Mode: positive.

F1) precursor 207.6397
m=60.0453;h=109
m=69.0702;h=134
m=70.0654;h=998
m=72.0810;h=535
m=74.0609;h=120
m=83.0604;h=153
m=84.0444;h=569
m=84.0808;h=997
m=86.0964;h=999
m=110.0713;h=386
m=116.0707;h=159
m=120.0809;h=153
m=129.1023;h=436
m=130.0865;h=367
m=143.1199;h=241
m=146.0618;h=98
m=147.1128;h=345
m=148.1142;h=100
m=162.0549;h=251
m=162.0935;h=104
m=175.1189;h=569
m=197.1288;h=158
Formula: undetermined. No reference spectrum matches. Retention time: 0.9 min.

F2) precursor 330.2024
m=70.0653;h=782 <C4H8N+>
m=72.0809;h=438 <C4H10N+>
m=86.0964;h=999 <C5H12N+>
m=89.0708;h=79 <C3H9N2O+>
m=116.0706;h=133 <C5H10NO2+>
m=132.1020;h=228 <C6H14NO2+>
m=155.0814;h=99 <C7H11N2O2+>
m=157.1335;h=62 <C8H17N2O+>
m=183.0766;h=86 <C8H11N2O3+>
m=183.1493;h=124 <C10H19N2O+>
m=185.1649;h=288 <C10H21N2O+>
m=186.1236;h=72 <C8H16N3O2+>
m=187.1078;h=369 <C8H15N2O3+>
m=200.1026;h=75 <C8H14N3O3+>
m=203.1391;h=85 <C9H19N2O3+>
m=210.0584;h=119
m=211.1441;h=110 <C11H19N2O2+>
m=213.1596;h=120 <C11H21N2O2+>
m=215.1028;h=72 <C9H15N2O4+>
m=217.1181;h=801 <C9H17N2O4+>
m=218.1215;h=97
m=330.2014;h=120 <precursor>
[M+H]+ of C15H27N3O5; a weak lead is Ile-Thr-Pro, CCC(C)C(N)C(=O)NC(C(=O)N1CCCC1C(=O)O)C(C)O or something close to it. Retention time: 1.0 min.
Candidates for C15H27N3O5 [M+H]+, with the chance of each: Ile-Thr-Pro, CCC(C)C(N)C(=O)NC(C(=O)N1CCCC1C(=O)O)C(C)O: 0.09 | Leu-Thr-Pro, CC(C)CC(N)C(=O)NC(C(=O)N1CCCC1C(=O)O)C(C)O: 0.07 | not listed: 0.84

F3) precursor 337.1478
m=70.0654;h=197 <C4H8N+>
m=72.0810;h=232 <C4H10N+>
m=74.0602;h=117 <C3H8NO+>
m=84.0445;h=83 <C4H6NO+>
m=84.0808;h=94 <C5H10N+>
m=86.0965;h=258 <C5H12N+>
m=116.0706;h=139 <C5H10NO2+>
m=120.0809;h=999 <C8H10N+>
m=127.0503;h=181 <C5H7N2O2+>
m=129.1024;h=75 <C6H13N2O+>
m=136.0758;h=72 <C8H10NO+>
m=155.0452;h=122 <C6H7N2O3+>
m=159.1125;h=84 <C7H15N2O2+>
m=172.0743;h=151 <C9H8N4+•>
m=188.0710;h=71 <C11H10NO2+>
m=191.1180;h=434 <C11H15N2O+>
m=217.0973;h=103 <C12H13N2O2+>
m=219.1128;h=100 <C12H15N2O2+>
m=229.0970;h=76 <C13H13N2O2+>
m=249.1272;h=87
m=274.1180;h=92 <C14H16N3O3+ loss of CH5NO2>
m=320.1609;h=71
C15H21N4O5+; most likely C15H20N4O5 as [M+H]+. No structure assigned. Retention time: 1.0 min.
Candidates for C15H20N4O5 [M+H]+, with the chance of each: Gly-Asn-Phe, NCC(=O)NC(CC(N)=O)C(=O)NC(Cc1ccccc1)C(=O)O: 0.26 | Asn-Gly-Phe, NC(=O)CC(N)C(=O)NCC(=O)NC(Cc1ccccc1)C(=O)O: 0.07 | not listed: 0.67

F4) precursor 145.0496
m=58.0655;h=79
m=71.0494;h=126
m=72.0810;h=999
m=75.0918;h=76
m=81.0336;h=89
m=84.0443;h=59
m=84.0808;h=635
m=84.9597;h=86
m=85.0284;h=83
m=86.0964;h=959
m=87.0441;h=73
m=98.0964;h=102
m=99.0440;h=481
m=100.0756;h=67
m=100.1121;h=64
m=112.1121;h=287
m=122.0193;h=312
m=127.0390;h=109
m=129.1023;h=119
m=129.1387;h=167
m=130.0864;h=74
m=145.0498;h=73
Neutral losses: H2O to 127.0390, CH2O2 to 99.0440, C2H2O3 to 71.0494. Low-mass fragments fit 87.0441 C4H7O2+, 85.0284 C4H5O2+, 84.0443 C4H6NO+. Formula: undetermined. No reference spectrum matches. Retention time: 1.0 min.

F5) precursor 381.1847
m=60.0447;h=311 <C2H6NO+>
m=70.0653;h=542 <C4H8N+>
m=72.0809;h=309 <C4H10N+>
m=74.0602;h=258 <C3H8NO+>
m=84.0444;h=319 <C4H6NO+>
m=85.0284;h=191 <C4H5O2+>
m=86.0964;h=871 <C5H12N+>
m=102.0549;h=566 <C4H8NO2+>
m=110.0713;h=294
m=116.0707;h=272 <C5H10NO2+>
m=120.0808;h=999 <C8H10N+>
m=132.1021;h=727 <C6H14NO2+>
m=136.0758;h=723 <C8H10NO+>
m=173.1284;h=499 <C8H17N2O2+>
m=197.1286;h=492 <C10H17N2O2+>
m=201.1236;h=207 <C9H17N2O3+>
m=215.1387;h=242 <C10H19N2O3+>
m=219.1338;h=918 <C9H19N2O4+>
m=243.1335;h=502 <C11H19N2O4+>
m=249.1593;h=283 <C14H21N2O2+>
m=261.1439;h=535 <C11H21N2O5+>
m=297.1436;h=269 <C14H21N2O5+ loss of CH8O4>
C15H29N2O9+; most likely C15H28N2O9 as [M+H]+. No structure assigned. Retention time: 1.1 min.

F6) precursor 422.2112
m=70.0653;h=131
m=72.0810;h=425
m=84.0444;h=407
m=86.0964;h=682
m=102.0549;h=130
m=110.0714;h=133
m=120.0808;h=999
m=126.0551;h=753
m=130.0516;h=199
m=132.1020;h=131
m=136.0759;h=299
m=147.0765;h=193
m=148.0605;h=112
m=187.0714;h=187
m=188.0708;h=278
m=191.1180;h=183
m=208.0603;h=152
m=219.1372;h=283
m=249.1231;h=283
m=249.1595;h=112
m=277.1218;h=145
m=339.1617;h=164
Low-mass fragments fit 120.0808 C8H10N+, 102.0549 C4H8NO2+, 86.0964 C5H12N+, 84.0444 C4H6NO+, 72.0810 C4H10N+, 70.0653 C4H8N+. Possible markers: 120.0808 (phenylalanine immonium), 86.0964 (leucine or isoleucine immonium), 84.0444 (glutamate or glutamine fragment). Candidate ion formulas, none certain: C21H32N3O4S+, score 0.16. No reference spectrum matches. Retention time: 1.1 min.

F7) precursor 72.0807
m=51.0579;h=16
m=53.0391;h=16
m=55.0183;h=21
m=55.0547;h=999 <C4H7+ loss of NH3>
m=56.0500;h=78 <C3H6N+ loss of CH4>
m=56.0581;h=50
m=57.0577;h=234
m=58.9983;h=10
m=59.5215;h=62
m=60.9581;h=32
m=68.5267;h=24
m=72.0810;h=919 <precursor>
Tentative composition C4H10N+. Retention time: 1.0 min.

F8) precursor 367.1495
m=85.0284;h=144 <C4H5O2+>
m=120.0808;h=176 <C8H10N+>
m=130.0653;h=228 <C9H8N+>
m=132.0809;h=166 <C9H10N+>
m=144.0808;h=351 <C10H10N+>
m=146.0601;h=414 <C9H8NO+>
m=156.0807;h=338 <C11H10N+>
m=168.0807;h=133 <C12H10N+>
m=183.0917;h=124 <C12H11N2+>
m=188.0707;h=961 <C11H10NO2+>
m=189.0741;h=136
m=202.0868;h=178 <C12H12NO2+>
m=218.0657;h=175 <C8H12NO6+>
m=229.0969;h=999 <C13H13N2O2+>
m=230.1004;h=172
m=258.1118;h=227 <C15H16NO3+>
m=276.1224;h=268 <C15H18NO4+ loss of C2H5NO3>
m=331.1281;h=160 <C17H19N2O5+ loss of 2 H2O>
m=332.1114;h=465 <C17H18NO6+ loss of H2O + NH3>
m=333.1150;h=117
m=349.1393;h=502 <C17H21N2O6+ loss of H2O>
m=350.1423;h=135
[M+H]+ of C17H22N2O7; probably 1-beta-D-Glucopyranosyl-L-tryptophan, NC(Cc1cn(C2OC(CO)C(O)C(O)C2O)c2ccccc12)C(=O)O or a near isomer. Retention time: 0.9 min.
Candidates for C17H22N2O7 [M+H]+, with the chance of each: Tryptophan 2-C-mannoside, NC(Cc1c(C2OC(CO)C(O)C(O)C2O)[nH]c2ccccc12)C(=O)O: 0.30 | 1-beta-D-Glucopyranosyl-L-tryptophan, NC(Cc1cn(C2OC(CO)C(O)C(O)C2O)c2ccccc12)C(=O)O: 0.22 | O=C(O)C1Cc2c([nH]c3ccccc23)C(C(O)C(O)C(O)C(O)CO)N1: 0.03 | not listed: 0.45

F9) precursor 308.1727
m=56.0499;h=140 <C3H6N+>
m=70.0654;h=407 <C4H8N+>
m=72.0810;h=744 <C4H10N+>
m=74.0602;h=382 <C3H8NO+>
m=84.0445;h=309 <C4H6NO+>
m=84.0809;h=564 <C5H10N+>
m=86.0965;h=999 <C5H12N+>
m=110.0713;h=280
m=112.1121;h=267 <C7H14N+>
m=117.0659;h=167
m=120.0809;h=583 <C8H10N+>
m=126.0220;h=124
m=129.1024;h=313
m=129.1388;h=311
m=130.0865;h=175 <C6H12NO2+>
m=145.0607;h=152
m=146.1177;h=181 <C7H16NO2+>
m=166.0863;h=483 <C9H12NO2+>
m=216.1234;h=181 <C10H18NO4+ loss of C3H8O3>
m=224.1314;h=127
m=272.1489;h=537 <C13H22NO5+ loss of 2 H2O>
m=290.1599;h=455 <C13H24NO6+ loss of H2O>
Tentative composition C13H26NO7+. Retention time: 1.0 min.

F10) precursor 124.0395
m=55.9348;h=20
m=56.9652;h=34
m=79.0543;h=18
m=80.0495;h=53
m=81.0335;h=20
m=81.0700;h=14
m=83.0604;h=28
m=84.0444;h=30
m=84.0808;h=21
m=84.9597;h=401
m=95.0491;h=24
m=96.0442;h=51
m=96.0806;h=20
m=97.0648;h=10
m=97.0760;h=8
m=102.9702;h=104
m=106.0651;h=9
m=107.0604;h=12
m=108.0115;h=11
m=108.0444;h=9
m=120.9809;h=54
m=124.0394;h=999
Tentative composition C6H6NO2+. This spectrum alone may not be enough to confirm it. Retention time: 1.1 min.

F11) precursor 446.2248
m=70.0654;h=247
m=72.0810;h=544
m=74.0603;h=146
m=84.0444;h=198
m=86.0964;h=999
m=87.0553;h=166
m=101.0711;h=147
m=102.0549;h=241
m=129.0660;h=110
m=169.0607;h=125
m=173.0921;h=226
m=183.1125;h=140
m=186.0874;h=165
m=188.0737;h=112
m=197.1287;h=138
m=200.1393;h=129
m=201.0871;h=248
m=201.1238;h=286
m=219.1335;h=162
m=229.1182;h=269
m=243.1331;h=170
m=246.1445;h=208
Low-mass fragments fit 102.0549 C4H8NO2+, 101.0711 C4H9N2O+, 87.0553 C3H7N2O+, 86.0964 C5H12N+, 84.0444 C4H6NO+, 74.0603 C3H8NO+, 72.0810 C4H10N+, 70.0654 C4H8N+. Possible markers: 86.0964 (leucine or isoleucine immonium), 84.0444 (glutamate or glutamine fragment), 70.0654 (proline immonium). Formula: undetermined. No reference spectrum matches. Retention time: 1.1 min.

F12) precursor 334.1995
m=70.0654;h=142 <C4H8N+>
m=74.0602;h=471 <C3H8NO+>
m=84.0444;h=134 <C4H6NO+>
m=86.0964;h=719 <C5H12N+>
m=87.0996;h=104
m=112.0757;h=202 <C6H10NO+>
m=116.0706;h=227 <C5H10NO2+>
m=130.0864;h=999 <C6H12NO2+>
m=132.1020;h=237 <C6H14NO2+>
m=136.0758;h=96 <C8H10NO+>
m=157.0970;h=379 <C7H13N2O2+>
m=159.0915;h=244 <C10H11N2+>
m=170.0598;h=93 <C11H8NO+>
m=175.0867;h=155 <C10H11N2O+>
m=175.1078;h=831 <C7H15N2O3+>
m=185.0920;h=109 <C8H13N2O3+>
m=187.1441;h=100 <C9H19N2O2+>
m=203.1027;h=839 <C8H15N2O4+>
m=221.0919;h=280 <C11H13N2O3+>
m=233.1493;h=198 <C10H21N2O4+>
m=272.1597;h=338 <C12H22N3O4+ loss of C2H6O2>
m=317.1122;h=115
[M+H]+ of C14H27N3O6; a weak lead is Thr-Thr-Leu, CC(C)CC(NC(=O)C(NC(=O)C(N)C(C)O)C(C)O)C(=O)O or something close to it. Retention time: 1.1 min.
Candidates for C14H27N3O6 [M+H]+, with the chance of each: Thr-Thr-Leu, CC(C)CC(NC(=O)C(NC(=O)C(N)C(C)O)C(C)O)C(=O)O: 0.19 | Thr-Thr-Ile, CCC(C)C(NC(=O)C(NC(=O)C(N)C(C)O)C(C)O)C(=O)O: 0.07 | not listed: 0.74

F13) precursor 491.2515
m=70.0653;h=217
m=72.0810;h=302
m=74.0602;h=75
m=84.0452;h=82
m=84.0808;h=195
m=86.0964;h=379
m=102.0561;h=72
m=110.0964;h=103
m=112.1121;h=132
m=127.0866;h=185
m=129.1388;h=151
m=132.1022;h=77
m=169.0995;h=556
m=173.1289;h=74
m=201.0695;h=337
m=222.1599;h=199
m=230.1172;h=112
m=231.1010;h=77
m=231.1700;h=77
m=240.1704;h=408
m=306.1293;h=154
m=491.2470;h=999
Low-mass fragments fit 129.1388 C7H17N2+, 112.1121 C7H14N+, 110.0964 C7H12N+, 102.0561 C4H8NO2+, 86.0964 C5H12N+, 84.0808 C5H10N+, 84.0452 C4H6NO+, 74.0602 C3H8NO+, 72.0810 C4H10N+, 70.0653 C4H8N+. Possible markers: 86.0964 (leucine or isoleucine immonium), 84.0808 (lysine or pipecolate immonium), 70.0653 (proline immonium). Formula: undetermined. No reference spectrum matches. Retention time: 0.9 min.

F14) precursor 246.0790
m=56.0499;h=41 <C3H6N+>
m=70.0653;h=99 <C4H8N+>
m=72.0810;h=113 <C4H10N+>
m=74.0602;h=49 <C3H8NO+>
m=84.0808;h=104 <C5H10N+>
m=86.0965;h=362 <C5H12N+>
m=104.0528;h=52 <C4H10NS+>
m=110.0713;h=41
m=116.0707;h=118 <C5H10NO2+>
m=120.0808;h=161 <C8H10N+>
m=129.1024;h=65
m=132.1022;h=68 <C6H14NO2+>
m=134.0812;h=88 <C5H12NO3+>
m=146.0602;h=51 <C9H8NO+>
m=182.0636;h=570 <C9H12NOS+ loss of CH2O2 + H2O>
m=183.0666;h=72
m=188.0707;h=150
m=210.0584;h=333 <C10H12NO2S+ loss of 2 H2O>
m=211.0616;h=51
m=228.0687;h=999 <C10H14NO3S+ loss of H2O>
m=229.0720;h=152
m=246.0788;h=78 <precursor>
Tentative composition C10H16NO4S+. Retention time: 1.1 min.

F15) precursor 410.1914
m=70.0654;h=155 <C4H8N+>
m=72.0810;h=205 <C4H10N+>
m=84.0444;h=65 <C4H6NO+>
m=84.0808;h=69 <C5H10N+>
m=86.0965;h=827 <C5H12N+>
m=87.0996;h=51
m=110.0711;h=59 <C5H8N3+>
m=116.0708;h=48 <C5H10NO2+>
m=120.0808;h=265 <C8H10N+>
m=129.1023;h=63 <C6H13N2O+>
m=136.0759;h=999 <C8H10NO+>
m=137.0793;h=105
m=146.0603;h=96 <C9H8NO+>
m=159.1149;h=61
m=188.0707;h=510 <C11H10NO2+>
m=189.0739;h=122
m=205.0973;h=159 <C11H13N2O2+>
m=235.1077;h=72 <C12H15N2O3+>
m=249.1593;h=431 <C14H21N2O2+>
m=250.1628;h=90
m=277.1537;h=86 <C15H21N2O3+>
m=297.1081;h=77 <C13H17N2O6+>
C19H28N3O7+; most likely C19H27N3O7 as [M+H]+. No structure assigned. Retention time: 1.0 min.
Candidates for C19H27N3O7 [M+H]+, with the chance of each: Leu-Tyr-Asp, CC(C)CC(N)C(=O)NC(Cc1ccc(O)cc1)C(=O)NC(CC(=O)O)C(=O)O: 0.25 | Ile-Tyr-Asp, CCC(C)C(N)C(=O)NC(Cc1ccc(O)cc1)C(=O)NC(CC(=O)O)C(=O)O: 0.06 | not listed: 0.69

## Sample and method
Organism: Mus musculus
Instrument: Q-Exactive
Preparation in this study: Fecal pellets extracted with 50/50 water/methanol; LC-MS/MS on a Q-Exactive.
Run details: setting: On counter; latitude and longitude as deposited: 32.84 N, 117.26 W; medium: high-fat diet; cage: 8; material: feces; extract: 50/50 water/methanol; genotype: LDLR knockout; dose: 6 weeks; time: collection 13; treatment: room air control
Data set: Mouse Fecal Metabolites
